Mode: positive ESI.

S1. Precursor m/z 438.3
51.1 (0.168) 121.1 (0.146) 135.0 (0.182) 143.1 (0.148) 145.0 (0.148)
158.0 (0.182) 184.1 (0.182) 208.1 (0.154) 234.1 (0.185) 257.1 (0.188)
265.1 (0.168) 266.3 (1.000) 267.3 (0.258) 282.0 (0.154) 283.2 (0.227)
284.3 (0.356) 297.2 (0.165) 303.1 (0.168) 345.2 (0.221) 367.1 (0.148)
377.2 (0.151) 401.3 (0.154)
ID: Best ion formula, uncertain: C21H45NO6P+. A better scan would help confirm this. Elutes at 6.2 min.

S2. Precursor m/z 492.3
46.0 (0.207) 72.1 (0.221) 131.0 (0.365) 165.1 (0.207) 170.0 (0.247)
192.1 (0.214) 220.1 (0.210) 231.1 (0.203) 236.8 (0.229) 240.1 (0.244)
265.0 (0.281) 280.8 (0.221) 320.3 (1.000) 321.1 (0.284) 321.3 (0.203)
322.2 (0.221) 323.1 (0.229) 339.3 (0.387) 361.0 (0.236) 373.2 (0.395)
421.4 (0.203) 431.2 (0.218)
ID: Best ion formula, uncertain: C25H51NO6P+. A better scan would help confirm this. Elutes at 7.1 min.

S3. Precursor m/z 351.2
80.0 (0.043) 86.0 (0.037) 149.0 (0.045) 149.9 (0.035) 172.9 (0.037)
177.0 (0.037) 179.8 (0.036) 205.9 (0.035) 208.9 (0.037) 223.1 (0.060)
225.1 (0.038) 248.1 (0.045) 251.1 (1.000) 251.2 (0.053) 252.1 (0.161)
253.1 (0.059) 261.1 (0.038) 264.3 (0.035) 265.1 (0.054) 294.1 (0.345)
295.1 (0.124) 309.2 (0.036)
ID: The ion is C22H27N2O2+. Elutes at 8.0 min.

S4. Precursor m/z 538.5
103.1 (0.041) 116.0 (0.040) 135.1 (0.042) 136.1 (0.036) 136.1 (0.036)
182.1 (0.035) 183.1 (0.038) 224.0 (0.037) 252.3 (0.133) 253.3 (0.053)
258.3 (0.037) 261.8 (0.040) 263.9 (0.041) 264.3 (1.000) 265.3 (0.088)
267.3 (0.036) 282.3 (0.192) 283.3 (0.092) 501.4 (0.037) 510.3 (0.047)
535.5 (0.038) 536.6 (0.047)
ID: Best ion formula, uncertain: C34H68NO3+. Elutes at 10.9 min.

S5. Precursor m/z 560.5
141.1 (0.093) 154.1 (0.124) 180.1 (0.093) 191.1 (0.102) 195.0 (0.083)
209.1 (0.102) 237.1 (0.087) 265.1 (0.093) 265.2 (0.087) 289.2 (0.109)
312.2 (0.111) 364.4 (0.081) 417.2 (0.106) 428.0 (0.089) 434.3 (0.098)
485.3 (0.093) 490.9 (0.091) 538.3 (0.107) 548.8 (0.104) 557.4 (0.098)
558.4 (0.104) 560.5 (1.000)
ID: Best ion formula, uncertain: C34H67NNaO3+. Another ion of the same compound would help confirm this. Elutes at 11.2 min.

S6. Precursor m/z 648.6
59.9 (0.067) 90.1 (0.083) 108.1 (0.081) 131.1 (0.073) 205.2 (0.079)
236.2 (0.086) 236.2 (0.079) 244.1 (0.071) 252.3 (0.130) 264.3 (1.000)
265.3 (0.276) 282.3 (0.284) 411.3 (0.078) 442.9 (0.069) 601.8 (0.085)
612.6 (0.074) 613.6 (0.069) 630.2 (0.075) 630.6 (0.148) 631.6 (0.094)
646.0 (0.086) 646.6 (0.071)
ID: Best ion formula, uncertain: C42H82NO3+. Elutes at 12.7 min.

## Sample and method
Species: Homo sapiens
MS platform: maXis
Extract: ethyl acetate then methanol
Method: maXis qTOF, positive mode
Clinical group: cystic fibrosis
Material: sputum
Project: 4y longitudinal
